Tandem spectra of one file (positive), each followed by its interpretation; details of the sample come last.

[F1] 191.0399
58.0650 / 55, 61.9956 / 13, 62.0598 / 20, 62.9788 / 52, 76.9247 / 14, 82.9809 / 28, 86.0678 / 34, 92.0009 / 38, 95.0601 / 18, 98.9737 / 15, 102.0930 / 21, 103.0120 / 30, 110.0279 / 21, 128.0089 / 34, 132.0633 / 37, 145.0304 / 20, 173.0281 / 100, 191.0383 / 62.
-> Losses from the precursor: H2O to 173.0281. No confident formula. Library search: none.

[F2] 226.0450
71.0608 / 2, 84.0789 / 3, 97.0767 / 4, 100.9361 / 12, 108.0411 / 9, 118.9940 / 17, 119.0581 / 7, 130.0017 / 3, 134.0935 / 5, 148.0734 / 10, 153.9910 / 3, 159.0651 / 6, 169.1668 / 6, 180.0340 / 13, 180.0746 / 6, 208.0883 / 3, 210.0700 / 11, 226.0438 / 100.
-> Fragments with one fitting formula: 71.0608 C3H7N2+. No confident formula. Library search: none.

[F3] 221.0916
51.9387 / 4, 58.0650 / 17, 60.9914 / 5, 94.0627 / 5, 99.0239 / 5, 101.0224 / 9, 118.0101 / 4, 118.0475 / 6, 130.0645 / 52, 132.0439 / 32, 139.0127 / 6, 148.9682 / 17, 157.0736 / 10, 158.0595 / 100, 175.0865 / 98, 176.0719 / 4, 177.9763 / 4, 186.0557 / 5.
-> Tentatively Oxindolylalanine, NC(CC1C(=O)Nc2ccccc21)C(=O)O (C11H12N2O3, [M+H]+). Estimated probability 0.61.
Fragment ions: 58.0650 C3H8N+; 60.9914 CHO3+; 101.0224 C4H5O3+; 130.0645 C9H8N+ (C2H5NO3 lost); 132.0439 C8H6NO+ (C3H7NO2 lost); 139.0127 C5H3N2O3+ (C6H10 lost); 158.0595 C10H8NO+ (CH5NO2 lost); 175.0865 C10H11N2O+ (CH2O2 lost)
Possible structures for C11H12N2O3 [M+H]+ (probability): Oxindolylalanine, NC(CC1C(=O)Nc2ccccc21)C(=O)O 0.61; O=C(O)C1CC2c3ccccc3NOC2N1 0.04; 2-(3-amino-2-oxo-3,4-dihydro-1H-quinolin-4-yl)acetic acid, NC1C(=O)Nc2ccccc2C1CC(=O)O 0.04; O=C(O)C1CC2(O)c3ccccc3NC2N1 0.03; not listed 0.28

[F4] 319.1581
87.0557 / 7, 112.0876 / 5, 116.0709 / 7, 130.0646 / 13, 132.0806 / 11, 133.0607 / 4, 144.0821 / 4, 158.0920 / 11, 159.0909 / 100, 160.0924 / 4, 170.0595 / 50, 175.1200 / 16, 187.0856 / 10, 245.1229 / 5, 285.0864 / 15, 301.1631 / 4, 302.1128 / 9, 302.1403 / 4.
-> Fragments with one fitting formula: 159.0909 C10H11N2+, 132.0806 C9H10N+, 130.0646 C9H8N+, 116.0709 C5H10NO2+, 87.0557 C3H7N2O+. Often a marker: 159.0909 (tryptophan immonium); isomers are possible. No confident formula. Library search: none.

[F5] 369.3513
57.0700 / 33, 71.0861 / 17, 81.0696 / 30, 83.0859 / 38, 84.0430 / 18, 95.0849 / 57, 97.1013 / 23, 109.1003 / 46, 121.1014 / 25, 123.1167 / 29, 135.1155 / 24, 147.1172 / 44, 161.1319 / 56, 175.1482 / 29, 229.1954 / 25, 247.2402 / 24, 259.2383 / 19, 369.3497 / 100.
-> Fragments with one fitting formula: 161.1319 C12H17+, 147.1172 C11H15+, 123.1167 C9H15+, 121.1014 C9H13+, 109.1003 C8H13+, 97.1013 C7H13+, 95.0849 C7H11+, 83.0859 C6H11+, 81.0696 C6H9+, 71.0861 C5H11+, 57.0700 C4H9+. No confident formula. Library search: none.

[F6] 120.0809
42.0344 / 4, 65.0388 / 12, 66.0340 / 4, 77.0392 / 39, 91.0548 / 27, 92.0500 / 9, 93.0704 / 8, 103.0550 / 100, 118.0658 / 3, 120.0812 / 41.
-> Ion formula C8H10N+; adduct and structure open.

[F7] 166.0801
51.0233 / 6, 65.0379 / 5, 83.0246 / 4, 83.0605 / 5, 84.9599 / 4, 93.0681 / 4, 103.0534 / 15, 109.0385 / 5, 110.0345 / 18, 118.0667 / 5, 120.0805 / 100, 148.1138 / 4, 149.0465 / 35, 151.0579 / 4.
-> No confident formula. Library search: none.

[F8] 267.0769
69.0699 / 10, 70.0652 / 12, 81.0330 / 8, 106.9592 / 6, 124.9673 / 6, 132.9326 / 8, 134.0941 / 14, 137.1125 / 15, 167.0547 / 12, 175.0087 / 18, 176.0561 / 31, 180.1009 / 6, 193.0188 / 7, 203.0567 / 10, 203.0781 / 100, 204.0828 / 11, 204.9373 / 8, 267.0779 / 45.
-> Fragments with one fitting formula: 70.0652 C4H8N+, 69.0699 C5H9+. No confident formula. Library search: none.

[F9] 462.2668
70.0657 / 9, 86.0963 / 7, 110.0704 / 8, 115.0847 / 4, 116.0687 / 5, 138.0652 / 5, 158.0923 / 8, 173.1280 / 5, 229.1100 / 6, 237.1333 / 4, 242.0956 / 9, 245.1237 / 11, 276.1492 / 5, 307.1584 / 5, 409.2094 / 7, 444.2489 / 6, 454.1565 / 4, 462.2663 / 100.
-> Fragments with one fitting formula: 138.0652 C6H8N3O+, 110.0704 C5H8N3+, 86.0963 C5H12N+, 70.0657 C4H8N+. Often a marker: 110.0704 (histidine immonium), 86.0963 (leucine or isoleucine immonium), 70.0657 (proline immonium); isomers are possible. No confident formula. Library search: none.

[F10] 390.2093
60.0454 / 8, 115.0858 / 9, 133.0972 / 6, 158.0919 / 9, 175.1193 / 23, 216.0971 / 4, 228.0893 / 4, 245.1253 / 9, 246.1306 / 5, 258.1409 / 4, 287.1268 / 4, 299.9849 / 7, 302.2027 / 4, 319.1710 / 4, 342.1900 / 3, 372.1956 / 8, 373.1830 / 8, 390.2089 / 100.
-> Ion formula probably C14H28N7O6+. Estimated probability 0.54.
Fragment ions: 115.0858 C5H11N2O+; 133.0972 C5H13N2O2+; 158.0919 C6H12N3O2+; 175.1193 C6H15N4O2+; 216.0971 C8H14N3O4+; 246.1306 C7H16N7O3+; 258.1409 C6H20N5O6+; 319.1710 C11H23N6O5+ (C3H5NO lost); 373.1830 C14H25N6O6+ (NH3 lost); 390.2089 C14H28N7O6+ precursor
Possible structures for C14H27N7O6 [M+H]+ (probability): Asn-Thr-Arg, CC(O)C(NC(=O)C(N)CC(N)=O)C(=O)NC(CCCN=C(N)N)C(=O)O 0.21; serylglutaminylarginine, NC(=O)CCC(NC(=O)C(N)CO)C(=O)NC(CCCN=C(N)N)C(=O)O 0.08; Gln-Ser-Arg, NC(=O)CCC(N)C(=O)NC(CO)C(=O)NC(CCCN=C(N)N)C(=O)O 0.04; Thr-Asn-Arg, CC(O)C(N)C(=O)NC(CC(N)=O)C(=O)NC(CCCN=C(N)N)C(=O)O 0.04; not listed 0.63

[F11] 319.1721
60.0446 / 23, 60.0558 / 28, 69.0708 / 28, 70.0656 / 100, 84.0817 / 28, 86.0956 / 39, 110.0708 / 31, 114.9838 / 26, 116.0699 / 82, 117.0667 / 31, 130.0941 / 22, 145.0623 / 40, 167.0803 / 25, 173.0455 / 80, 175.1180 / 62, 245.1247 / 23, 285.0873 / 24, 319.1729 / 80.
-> [M+H]+ of C11H22N6O5; a weak lead is Gly-Ser-Arg, NCC(=O)NC(CO)C(=O)NC(CCCN=C(N)N)C(=O)O or something close to it. A better scan would help confirm this. Estimated probability 0.50.
Fragment ions: 60.0446 C2H6NO+; 70.0656 C4H8N+; 86.0956 C5H12N+; 110.0708 C5H8N3+; 116.0699 C5H10NO2+; 145.0623 C8H7N3+•; 167.0803 C8H11N2O2+; 173.0455 C8H5N4O+; 175.1180 C6H15N4O2+; 245.1247 C9H17N4O4+ (C2H6N2O lost); 319.1729 C11H23N6O5+ precursor
Possible structures for C11H22N6O5 [M+H]+ (probability): Gly-Ser-Arg, NCC(=O)NC(CO)C(=O)NC(CCCN=C(N)N)C(=O)O 0.50; not listed 0.50

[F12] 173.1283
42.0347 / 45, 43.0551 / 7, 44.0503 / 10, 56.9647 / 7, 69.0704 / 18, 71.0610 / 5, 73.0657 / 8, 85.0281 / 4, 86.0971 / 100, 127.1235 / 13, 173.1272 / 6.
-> Ion formula probably C8H17N2O2+. The call may need more than this one scan. Estimated probability 0.66.
Fragment ions: 42.0347 C2H4N+; 44.0503 C2H6N+; 69.0704 C5H9+; 71.0610 C3H7N2+; 85.0281 C4H5O2+ (C4H12N2 lost); 86.0971 C5H12N+ (C3H5NO2 lost); 127.1235 C7H15N2+ (CH2O2 lost); 173.1272 C8H17N2O2+ precursor

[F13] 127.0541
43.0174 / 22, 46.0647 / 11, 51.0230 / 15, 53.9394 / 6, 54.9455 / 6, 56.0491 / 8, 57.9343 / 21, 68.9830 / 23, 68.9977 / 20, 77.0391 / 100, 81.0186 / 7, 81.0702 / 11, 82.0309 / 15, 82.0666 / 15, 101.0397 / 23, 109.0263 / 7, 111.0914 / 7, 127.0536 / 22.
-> Ion formula probably C10H7+.

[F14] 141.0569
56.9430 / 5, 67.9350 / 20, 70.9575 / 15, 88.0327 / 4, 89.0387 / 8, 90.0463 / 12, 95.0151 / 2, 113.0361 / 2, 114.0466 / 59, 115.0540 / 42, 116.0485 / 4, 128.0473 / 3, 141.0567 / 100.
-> Losses from the precursor: HCN to 114.0466. Fragments with one fitting formula: 89.0387 C7H5+. No confident formula. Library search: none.

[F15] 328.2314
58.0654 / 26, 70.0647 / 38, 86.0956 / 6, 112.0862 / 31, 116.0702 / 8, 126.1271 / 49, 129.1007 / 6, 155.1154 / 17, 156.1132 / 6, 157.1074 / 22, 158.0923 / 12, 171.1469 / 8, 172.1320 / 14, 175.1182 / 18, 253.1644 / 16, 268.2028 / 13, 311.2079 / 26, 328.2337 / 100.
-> Fragments with one fitting formula: 157.1074 C6H13N4O+, 126.1271 C8H16N+, 116.0702 C5H10NO2+, 112.0862 C5H10N3+, 86.0956 C5H12N+, 70.0647 C4H8N+, 58.0654 C3H8N+. Often a marker: 70.0647 (proline immonium); isomers are possible. No confident formula. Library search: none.

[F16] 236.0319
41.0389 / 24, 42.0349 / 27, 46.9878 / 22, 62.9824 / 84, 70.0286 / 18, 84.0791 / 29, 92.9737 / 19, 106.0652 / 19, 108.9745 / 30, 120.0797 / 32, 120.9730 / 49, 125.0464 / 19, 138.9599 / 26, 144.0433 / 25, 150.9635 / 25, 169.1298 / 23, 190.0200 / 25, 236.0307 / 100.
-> Fragments with one fitting formula: 70.0286 C3H4NO+, 41.0389 C3H5+. No confident formula. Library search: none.

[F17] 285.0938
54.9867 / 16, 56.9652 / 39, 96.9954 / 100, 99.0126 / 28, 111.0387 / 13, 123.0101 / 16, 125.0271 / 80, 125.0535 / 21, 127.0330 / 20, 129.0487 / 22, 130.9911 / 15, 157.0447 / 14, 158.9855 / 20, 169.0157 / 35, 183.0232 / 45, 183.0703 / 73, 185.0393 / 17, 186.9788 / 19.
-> No confident formula. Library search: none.

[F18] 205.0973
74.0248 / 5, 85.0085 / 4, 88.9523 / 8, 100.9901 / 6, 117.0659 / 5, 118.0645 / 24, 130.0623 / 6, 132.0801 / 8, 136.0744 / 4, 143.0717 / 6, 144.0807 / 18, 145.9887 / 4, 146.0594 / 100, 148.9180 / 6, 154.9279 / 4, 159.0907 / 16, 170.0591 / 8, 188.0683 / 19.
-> [M+H]+ of C11H12N2O2, probably Tryptophan, NC(Cc1c[nH]c2ccccc12)C(=O)O. Likely class: Indoles and derivatives. Estimated probability 0.77.
Fragment ions: 117.0659 C4H9N2O2+ (C7H4 lost); 118.0645 C8H8N+ (piece *c1c[nH]c2ccccc12); 132.0801 C9H10N+ (piece *Cc1c[nH]c2ccccc12); 136.0744 C8H10NO+ (C3H3NO lost); 144.0807 C10H10N+ (CH3NO2 lost); 146.0594 C9H8NO+ (C2H5NO lost); 159.0907 C10H11N2+ tryptophan immonium; 170.0591 C11H8NO+ (H2O + NH3 lost)
Possible structures for C11H12N2O2 [M+H]+ (probability): Tryptophan, NC(Cc1c[nH]c2ccccc12)C(=O)O 0.77; not listed 0.23

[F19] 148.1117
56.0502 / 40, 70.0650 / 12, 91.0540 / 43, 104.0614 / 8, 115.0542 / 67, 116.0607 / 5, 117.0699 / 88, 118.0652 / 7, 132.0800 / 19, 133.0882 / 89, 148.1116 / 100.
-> Ion formula C10H14N+; adduct and structure open. Estimated probability 1.00.
Fragment ions: 56.0502 C3H6N+ (C7H8 lost); 70.0650 C4H8N+ (C6H6 lost); 91.0540 C7H7+ (C3H7N lost); 117.0699 C9H9+ (CH5N lost); 118.0652 C8H8N+ (C2H6 lost); 132.0800 C9H10N+ (CH4 lost); 148.1116 C10H14N+ precursor
Possible structures (probability): Ephedrine, CNC(C)C(O)c1ccccc1 as [M+H-H2O]+ 0.30; N-methyl-1-phenylprop-1-en-2-amine, CNC(C)=Cc1ccccc1 as [M+H]+ 0.11; N-methyl-1-phenylcyclopropan-1-amine, CNC1(c2ccccc2)CC1 as [M+H]+ 0.10; not listed 0.49

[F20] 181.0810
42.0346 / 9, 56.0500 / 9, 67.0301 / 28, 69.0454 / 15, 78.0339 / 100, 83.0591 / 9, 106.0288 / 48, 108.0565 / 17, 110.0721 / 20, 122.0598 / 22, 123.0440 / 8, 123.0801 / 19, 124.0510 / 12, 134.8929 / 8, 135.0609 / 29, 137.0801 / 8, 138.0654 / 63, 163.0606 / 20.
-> Fragments with one fitting formula: 138.0654 C6H8N3O+, 78.0339 C5H4N+, 56.0500 C3H6N+. No confident formula. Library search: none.

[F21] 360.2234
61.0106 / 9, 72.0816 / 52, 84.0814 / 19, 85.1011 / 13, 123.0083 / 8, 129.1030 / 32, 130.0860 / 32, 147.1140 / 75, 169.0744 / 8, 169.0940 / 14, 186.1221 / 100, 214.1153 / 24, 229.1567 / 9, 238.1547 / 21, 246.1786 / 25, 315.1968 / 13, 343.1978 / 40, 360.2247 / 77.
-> Fragments with one fitting formula: 130.0860 C6H12NO2+, 85.1011 C6H13+, 84.0814 C5H10N+. Often a marker: 84.0814 (lysine or pipecolate immonium); isomers are possible. No confident formula. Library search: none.

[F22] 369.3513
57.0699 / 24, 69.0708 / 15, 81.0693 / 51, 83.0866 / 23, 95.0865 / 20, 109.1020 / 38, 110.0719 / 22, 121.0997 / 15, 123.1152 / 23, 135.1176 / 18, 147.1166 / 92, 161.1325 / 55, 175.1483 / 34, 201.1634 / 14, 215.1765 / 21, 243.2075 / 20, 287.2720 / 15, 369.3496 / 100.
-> [M+H-2H2O]+ of C27H48O2; a weak lead is 5-beta-cholestan-3-beta,6-beta-diol, CC(C)CCCC(C)C1CCC2C3CC(O)C4CC(O)CCC4(C)C3CCC12C or something close to it. Likely class: Steroids and steroid derivatives. A better scan would help confirm this. Estimated probability 0.65.
Fragment ions: 57.0699 C4H9+; 81.0693 C6H9+; 147.1166 C11H15+; 161.1325 C12H17+; 175.1483 C13H19+; 201.1634 C15H21+; 287.2720 C21H35+ (C6H10 lost); 369.3496 C27H45+ precursor

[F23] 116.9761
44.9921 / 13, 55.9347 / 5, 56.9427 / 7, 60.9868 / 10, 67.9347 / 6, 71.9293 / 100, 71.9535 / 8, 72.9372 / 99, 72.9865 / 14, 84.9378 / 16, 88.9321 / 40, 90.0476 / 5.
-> Likely inorganic or metal-containing ion. Estimated probability 0.80.

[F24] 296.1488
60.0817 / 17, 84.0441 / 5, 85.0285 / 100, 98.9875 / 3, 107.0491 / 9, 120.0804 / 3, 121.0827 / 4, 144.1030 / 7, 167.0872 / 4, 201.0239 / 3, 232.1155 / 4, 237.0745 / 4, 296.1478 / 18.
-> Tentative formulas, best first: C15H22NO5+ 0.65. The first would be C15H21NO5 as [M+H]+. Assuming C15H22NO5+: fragment formulas: 237.0745 C12H13O5+, 107.0491 C7H7O+, 85.0285 C4H5O2+, 84.0441 C4H6NO+. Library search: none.

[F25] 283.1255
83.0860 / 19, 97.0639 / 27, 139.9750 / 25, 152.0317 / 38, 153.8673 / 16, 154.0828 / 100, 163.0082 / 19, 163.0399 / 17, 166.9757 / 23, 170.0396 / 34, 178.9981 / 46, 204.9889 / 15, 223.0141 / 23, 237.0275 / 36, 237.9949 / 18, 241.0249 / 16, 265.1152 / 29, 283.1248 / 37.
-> Losses from the precursor: H2O to 265.1152, C5H7NO3 to 154.0828. Fragments with one fitting formula: 83.0860 C6H11+. No confident formula. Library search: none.

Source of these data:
Source: Homo sapiens
MS platform: 6545 Q-TOF LC/MS
Project: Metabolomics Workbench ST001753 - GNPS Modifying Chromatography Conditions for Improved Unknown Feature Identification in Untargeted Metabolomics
Keywords: GNPS
